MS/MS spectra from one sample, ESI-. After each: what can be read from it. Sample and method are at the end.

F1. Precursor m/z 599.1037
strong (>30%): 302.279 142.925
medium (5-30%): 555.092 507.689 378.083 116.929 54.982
Reads as inorganic or metal-containing ion. A better scan would help confirm this. It comes off at 12.1 min. Energy setting: 40.

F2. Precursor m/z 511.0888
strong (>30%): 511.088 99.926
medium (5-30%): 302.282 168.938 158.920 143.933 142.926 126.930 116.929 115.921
Reads as inorganic or metal-containing ion. It comes off at 12.1 min. Energy setting: 40.

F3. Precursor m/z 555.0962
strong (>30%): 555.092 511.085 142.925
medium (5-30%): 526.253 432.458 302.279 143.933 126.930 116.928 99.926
Reads as inorganic or metal-containing ion. It comes off at 12.1 min. Energy setting: 40.

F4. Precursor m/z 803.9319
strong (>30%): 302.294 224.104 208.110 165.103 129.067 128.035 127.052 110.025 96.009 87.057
Unassigned. The spectrum may be mixed. It comes off at 12.4 min. Energy setting: 40.

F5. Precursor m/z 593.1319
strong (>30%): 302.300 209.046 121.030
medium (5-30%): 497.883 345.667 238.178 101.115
Tentative composition C30H25O13-. A better scan would help confirm this. It comes off at 11.7 min. Energy setting: 40.
Annotated peaks: 121.030 C7H5O2-; 209.046 C10H9O5-

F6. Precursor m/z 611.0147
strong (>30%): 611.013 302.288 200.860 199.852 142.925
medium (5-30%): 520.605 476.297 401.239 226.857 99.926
Reads as inorganic or metal-containing ion. It comes off at 12.1 min. Energy setting: 40.

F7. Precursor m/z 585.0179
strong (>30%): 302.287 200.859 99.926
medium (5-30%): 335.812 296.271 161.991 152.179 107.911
Reads as inorganic or metal-containing ion. It comes off at 12.1 min. Energy setting: 40.

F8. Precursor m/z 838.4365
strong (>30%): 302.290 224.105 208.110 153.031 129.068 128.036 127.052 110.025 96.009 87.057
Unassigned. The spectrum may be mixed. It comes off at 12.4 min. Energy setting: 40.

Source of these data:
Acquired on: Thermo Q Exactive HF hybrid Orbitrap
Sample metadata: run type: pooled QC; chromatography: Reversed phase; Thermo Hypersil GOLD aQ (100 x 2.1mm,1.9um); material: Brain cortex
Data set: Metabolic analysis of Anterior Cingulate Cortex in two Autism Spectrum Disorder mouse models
